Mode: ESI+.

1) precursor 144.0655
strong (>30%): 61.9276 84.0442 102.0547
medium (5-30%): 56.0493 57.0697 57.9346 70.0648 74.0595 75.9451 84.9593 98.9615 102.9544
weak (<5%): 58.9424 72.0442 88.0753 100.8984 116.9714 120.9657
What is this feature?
C6H10NO3+; most likely C6H9NO3 as [M+H]+. No structure assigned. Estimated probability 0.85. RT 8.4 min.
Annotated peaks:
  m/z 102.0547 C4H8NO2+
  m/z 88.0753 C4H10NO+
  m/z 84.0442 C4H6NO+
  m/z 74.0595 C3H8NO+
  m/z 72.0442 C3H6NO+
  m/z 70.0648 C4H8N+
  m/z 57.0697 C4H9+
  m/z 56.0493 C3H6N+

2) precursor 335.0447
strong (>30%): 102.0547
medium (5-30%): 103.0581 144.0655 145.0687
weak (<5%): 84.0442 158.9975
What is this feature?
Fragments with one fitting formula: 102.0547 C4H8NO2+. RT 8.4 min.

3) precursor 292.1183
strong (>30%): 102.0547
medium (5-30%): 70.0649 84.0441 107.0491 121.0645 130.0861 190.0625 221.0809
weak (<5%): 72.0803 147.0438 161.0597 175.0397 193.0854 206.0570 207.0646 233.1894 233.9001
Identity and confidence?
C15H18NO5+; most likely C15H17NO5 as [M+H]+. No structure assigned. A better scan would help confirm this. Estimated probability 0.74. RT 8.4 min.
Chance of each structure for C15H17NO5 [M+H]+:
  COc1cc(CCC(=O)N2CCC3OC3C2=O)ccc1O (25%)
  COc1ccc(CCC(=O)N2CCC3OC3C2=O)cc1O (in silico) (3%)
  none of these (72%)
Annotated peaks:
  m/z 221.0809 C12H13O4+
  m/z 130.0861 C6H12NO2+
  m/z 121.0645 C8H9O+
  m/z 107.0491 C7H7O+
  m/z 102.0547 C4H8NO2+
  m/z 84.0441 C4H6NO+
  m/z 70.0649 C4H8N+

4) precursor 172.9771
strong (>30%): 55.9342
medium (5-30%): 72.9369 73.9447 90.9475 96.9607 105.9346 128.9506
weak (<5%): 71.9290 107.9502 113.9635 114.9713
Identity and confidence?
Likely inorganic or metal-containing ion. Estimated probability 0.80. RT 8.4 min.

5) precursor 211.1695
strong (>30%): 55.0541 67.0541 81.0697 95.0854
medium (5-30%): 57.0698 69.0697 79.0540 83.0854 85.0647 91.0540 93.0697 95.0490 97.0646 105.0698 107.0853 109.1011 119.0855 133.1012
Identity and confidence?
Probably FA 13:1;O, C13H24O3, as [M+H-H2O]+. Estimated probability 0.71. RT 8.4 min.
Annotated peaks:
  m/z 133.1012 C10H13+
  m/z 109.1011 C8H13+
  m/z 107.0853 C8H11+
  m/z 105.0698 C8H9+
  m/z 97.0646 C6H9O+
  m/z 95.0854 C7H11+
  m/z 95.0490 C6H7O+
  m/z 93.0697 C7H9+
  m/z 91.0540 C7H7+
  m/z 85.0647 C5H9O+
  m/z 83.0854 C6H11+
  m/z 81.0697 C6H9+
  m/z 79.0540 C6H7+
  m/z 69.0697 C5H9+
  m/z 67.0541 C5H7+
  m/z 57.0698 C4H9+
  m/z 55.0541 C4H7+

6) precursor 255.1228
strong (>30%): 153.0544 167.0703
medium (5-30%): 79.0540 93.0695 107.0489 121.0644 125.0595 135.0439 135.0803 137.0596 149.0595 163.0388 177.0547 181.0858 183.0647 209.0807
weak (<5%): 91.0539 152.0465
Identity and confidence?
C13H19O5+; most likely C13H18O5 as [M+H]+. No structure assigned. Estimated probability 0.74. RT 8.4 min.
Annotated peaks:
  m/z 209.0807 C11H13O4+
  m/z 183.0647 C9H11O4+
  m/z 181.0858 C10H13O3+
  m/z 177.0547 C10H9O3+
  m/z 167.0703 C9H11O3+
  m/z 153.0544 C8H9O3+
  m/z 149.0595 C9H9O2+
  m/z 137.0596 C8H9O2+
  m/z 135.0803 C9H11O+
  m/z 135.0439 C8H7O2+
  m/z 125.0595 C7H9O2+
  m/z 121.0644 C8H9O+
  m/z 107.0489 C7H7O+
  m/z 93.0695 C7H9+
  m/z 91.0539 C7H7+
  m/z 79.0540 C6H7+

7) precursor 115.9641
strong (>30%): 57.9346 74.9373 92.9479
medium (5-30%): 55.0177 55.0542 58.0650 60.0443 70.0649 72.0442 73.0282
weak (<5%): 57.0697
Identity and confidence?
Reads as nickel adduct ion (NiC2H4NO+). Estimated probability 0.86. RT 8.5 min.

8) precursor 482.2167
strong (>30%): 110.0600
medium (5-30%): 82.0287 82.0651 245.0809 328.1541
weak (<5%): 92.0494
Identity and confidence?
Candidate ion formulas, none certain: C27H32NO7+ (100% of fragment height); C19H36N3O9S+ (100% of fragment height). The first would be C27H31NO7 as [M+H]+. Assuming C27H32NO7+: fragment formulas: 328.1541 C19H22NO4+, 245.0809 C14H13O4+, 110.0600 C6H8NO+, 82.0651 C5H8N+, 82.0287 C4H4NO+. RT 8.5 min.

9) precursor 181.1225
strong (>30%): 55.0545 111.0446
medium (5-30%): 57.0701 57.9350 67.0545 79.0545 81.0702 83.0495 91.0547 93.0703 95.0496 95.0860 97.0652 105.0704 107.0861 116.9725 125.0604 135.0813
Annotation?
C11H17O2+; most likely C11H16O2 as [M+H]+. No structure assigned. Estimated probability 0.77. RT 8.5 min.
Annotated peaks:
  m/z 125.0604 C7H9O2+
  m/z 111.0446 C6H7O2+
  m/z 107.0861 C8H11+
  m/z 105.0704 C8H9+
  m/z 97.0652 C6H9O+
  m/z 95.0860 C7H11+
  m/z 95.0496 C6H7O+
  m/z 93.0703 C7H9+
  m/z 91.0547 C7H7+
  m/z 83.0495 C5H7O+
  m/z 81.0702 C6H9+
  m/z 79.0545 C6H7+
  m/z 67.0545 C5H7+
  m/z 57.0701 C4H9+
  m/z 55.0545 C4H7+

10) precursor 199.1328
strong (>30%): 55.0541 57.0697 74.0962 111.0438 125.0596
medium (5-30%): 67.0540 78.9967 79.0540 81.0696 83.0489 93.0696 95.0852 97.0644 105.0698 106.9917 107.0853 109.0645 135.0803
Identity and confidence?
C11H19O3+; most likely C11H18O3 as [M+H]+. No structure assigned. Estimated probability 0.82. RT 8.5 min.
Annotated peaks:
  m/z 135.0803 C9H11O+
  m/z 125.0596 C7H9O2+
  m/z 111.0438 C6H7O2+
  m/z 109.0645 C7H9O+
  m/z 107.0853 C8H11+
  m/z 105.0698 C8H9+
  m/z 97.0644 C6H9O+
  m/z 95.0852 C7H11+
  m/z 93.0696 C7H9+
  m/z 83.0489 C5H7O+
  m/z 81.0696 C6H9+
  m/z 79.0540 C6H7+
  m/z 67.0540 C5H7+
  m/z 57.0697 C4H9+
  m/z 55.0541 C4H7+

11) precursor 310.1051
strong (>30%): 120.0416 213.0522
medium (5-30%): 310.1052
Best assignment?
Ion formula probably C16H17NNaO4+. Estimated probability 0.88. RT 8.5 min.
Annotated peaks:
  m/z 310.1052 C16H17NNaO4+ precursor
  m/z 213.0522 C11H10NaO3+
  m/z 120.0416 C5H7NNaO+

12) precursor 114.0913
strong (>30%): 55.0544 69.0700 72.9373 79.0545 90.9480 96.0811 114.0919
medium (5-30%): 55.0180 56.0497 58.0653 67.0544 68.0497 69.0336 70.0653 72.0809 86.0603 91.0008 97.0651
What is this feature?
C6H12NO+; most likely C6H11NO as [M+H]+. No structure assigned. Estimated probability 0.79. RT 8.5 min.
Chance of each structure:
  Caprolactam, OC1=NCCCCC1 as [M+H]+ (12%)
  Aminocaproic acid, NCCCCCC(=O)O as [M+H-H2O]+ (4%)
  Leucine, CC(C)CC(N)C(=O)O as [M+H-H2O]+ (4%)
  3-iminohexan-2-one, CCCC(=N)C(C)=O as [M+H]+ (3%)
  none of these (77%)
Annotated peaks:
  m/z 114.0919 C6H12NO+ precursor
  m/z 97.0651 C6H9O+
  m/z 96.0811 C6H10N+
  m/z 86.0603 C4H8NO+
  m/z 79.0545 C6H7+
  m/z 72.0809 C4H10N+
  m/z 70.0653 C4H8N+
  m/z 69.0700 C5H9+
  m/z 69.0336 C4H5O+
  m/z 68.0497 C4H6N+
  m/z 67.0544 C5H7+
  m/z 58.0653 C3H8N+
  m/z 56.0497 C3H6N+
  m/z 55.0544 C4H7+
  m/z 55.0180 C3H3O+

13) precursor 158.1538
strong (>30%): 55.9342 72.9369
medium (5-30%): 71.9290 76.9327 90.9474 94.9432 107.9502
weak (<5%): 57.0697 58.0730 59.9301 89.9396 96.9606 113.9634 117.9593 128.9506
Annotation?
Likely inorganic or metal-containing ion. Estimated probability 0.80. RT 8.5 min.

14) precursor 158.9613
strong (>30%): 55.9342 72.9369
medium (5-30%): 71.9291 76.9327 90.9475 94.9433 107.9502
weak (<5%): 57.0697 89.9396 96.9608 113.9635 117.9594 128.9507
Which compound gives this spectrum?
Likely inorganic or metal-containing ion. Estimated probability 0.80. RT 8.5 min.

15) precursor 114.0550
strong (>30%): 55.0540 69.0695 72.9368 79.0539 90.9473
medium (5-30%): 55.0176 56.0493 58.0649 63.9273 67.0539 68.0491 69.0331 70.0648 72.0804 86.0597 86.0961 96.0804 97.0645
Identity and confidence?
Ion formula probably C5H8NO2+. Some main peaks are unassigned, so the spectrum may be mixed. RT 8.5 min.

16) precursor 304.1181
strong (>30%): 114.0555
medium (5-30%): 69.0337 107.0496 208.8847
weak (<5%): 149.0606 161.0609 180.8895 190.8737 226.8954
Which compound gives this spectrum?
Ion formula probably C16H18NO5+. Estimated probability 0.72. RT 8.5 min.
Annotated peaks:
  m/z 114.0555 C5H8NO2+
  m/z 107.0496 C7H7O+
  m/z 69.0337 C4H5O+

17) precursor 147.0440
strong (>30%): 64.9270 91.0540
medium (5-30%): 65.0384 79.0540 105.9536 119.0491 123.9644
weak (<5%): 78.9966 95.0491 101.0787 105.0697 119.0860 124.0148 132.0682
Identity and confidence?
Composition C9H7O2+; not identified further. Estimated probability 1.00. RT 8.5 min.
Annotated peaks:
  m/z 119.0491 C8H7O+
  m/z 91.0540 C7H7+
  m/z 65.0384 C5H5+

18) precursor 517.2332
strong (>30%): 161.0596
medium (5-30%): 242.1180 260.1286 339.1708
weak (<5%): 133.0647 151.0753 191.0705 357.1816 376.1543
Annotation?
C30H33N2O6+; most likely C30H32N2O6 as [M+H]+. No structure assigned. Estimated probability 0.71. RT 8.6 min.
Annotated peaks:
  m/z 339.1708 C20H23N2O3+
  m/z 242.1180 C15H16NO2+
  m/z 191.0705 C11H11O3+
  m/z 161.0596 C10H9O2+
  m/z 133.0647 C9H9O+

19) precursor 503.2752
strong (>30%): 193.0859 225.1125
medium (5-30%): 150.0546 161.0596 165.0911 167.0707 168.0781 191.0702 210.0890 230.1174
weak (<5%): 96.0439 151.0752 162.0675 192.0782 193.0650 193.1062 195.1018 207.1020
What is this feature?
Candidate ion formulas, none certain: C27H39N2O7+ (91% of fragment height). Assuming C27H39N2O7+: assigned ions: 230.1174 C14H16NO2+, 225.1125 C12H17O4+, 193.0859 C11H13O3+, 191.0702 C11H11O3+, 167.0707 C9H11O3+, 165.0911 C10H13O2+, 161.0596 C10H9O2+, 150.0546 C8H8NO2+. RT 8.6 min.

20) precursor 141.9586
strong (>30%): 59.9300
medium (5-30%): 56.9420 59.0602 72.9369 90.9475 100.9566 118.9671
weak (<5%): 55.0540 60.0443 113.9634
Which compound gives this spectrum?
Likely inorganic or metal-containing ion. Estimated probability 0.80. RT 8.6 min.

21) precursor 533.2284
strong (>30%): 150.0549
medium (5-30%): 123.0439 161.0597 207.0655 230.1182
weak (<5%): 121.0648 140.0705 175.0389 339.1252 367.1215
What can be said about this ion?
Ion formula probably C30H33N2O7+. This ion alone may not settle the call. Estimated probability 0.55. RT 8.6 min.
Annotated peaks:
  m/z 207.0655 C11H11O4+
  m/z 161.0597 C10H9O2+
  m/z 150.0549 C8H8NO2+
  m/z 123.0439 C7H7O2+

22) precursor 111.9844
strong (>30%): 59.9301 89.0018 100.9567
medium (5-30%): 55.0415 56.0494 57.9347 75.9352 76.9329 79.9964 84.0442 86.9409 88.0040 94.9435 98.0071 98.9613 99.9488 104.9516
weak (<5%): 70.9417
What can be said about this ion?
Likely inorganic or metal-containing ion. Estimated probability 0.80. RT 8.6 min.

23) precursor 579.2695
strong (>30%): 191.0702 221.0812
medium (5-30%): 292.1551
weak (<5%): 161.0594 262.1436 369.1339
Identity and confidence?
Ion formula probably C32H39N2O8+. Estimated probability 0.54. RT 8.6 min.
Annotated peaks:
  m/z 221.0812 C12H13O4+
  m/z 191.0702 C11H11O3+

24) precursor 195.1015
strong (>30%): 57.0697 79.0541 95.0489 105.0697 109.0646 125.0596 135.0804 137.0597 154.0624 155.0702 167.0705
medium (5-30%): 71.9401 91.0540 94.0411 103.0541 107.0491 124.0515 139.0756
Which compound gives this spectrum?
C11H15O3+; most likely C11H14O3 as [M+H]+. No structure assigned. Estimated probability 0.82. RT 8.6 min.
Chance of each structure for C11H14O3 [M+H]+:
  3,5-dimethoxy-4-prop-2-enylphenol, C=CCc1c(OC)cc(O)cc1OC (9%)
  3,5-dimethoxy-2-[(E)-prop-1-enyl]phenol, CC=Cc1c(O)cc(OC)cc1OC (in silico) (8%)
  5,7-dimethoxy-3,4-dihydro-2H-chromene, COc1cc(OC)c2c(c1)OCCC2 (3%)
  none of these (80%)
Annotated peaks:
  m/z 167.0705 C9H11O3+
  m/z 155.0702 C8H11O3+
  m/z 154.0624 C8H10O3+•
  m/z 139.0756 C8H11O2+
  m/z 137.0597 C8H9O2+
  m/z 135.0804 C9H11O+
  m/z 125.0596 C7H9O2+
  m/z 124.0515 C7H8O2+•
  m/z 109.0646 C7H9O+
  m/z 107.0491 C7H7O+
  m/z 105.0697 C8H9+
  m/z 103.0541 C8H7+
  m/z 95.0489 C6H7O+
  m/z 94.0411 C6H6O+•
  m/z 91.0540 C7H7+
  m/z 79.0541 C6H7+
  m/z 57.0697 C4H9+

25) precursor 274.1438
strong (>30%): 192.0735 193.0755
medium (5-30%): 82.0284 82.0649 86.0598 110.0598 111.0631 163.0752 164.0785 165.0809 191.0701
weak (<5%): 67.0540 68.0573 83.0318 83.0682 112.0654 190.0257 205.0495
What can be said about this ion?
Ion formula probably C16H20NO3+. Some main peaks are unassigned, so the spectrum may be mixed. RT 8.6 min.

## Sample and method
Sample origin: Piper
Acquired on: Orbitrap ID-X
Preparation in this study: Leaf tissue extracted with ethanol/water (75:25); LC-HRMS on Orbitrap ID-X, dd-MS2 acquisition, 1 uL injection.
Sample: material: leaf; extract: ethanol/water 75:25; method: LC-HRMS Orbitrap ID-X, dd-MS2, 1 uL injection
Project: Piper Plants LC-HRMS Screening
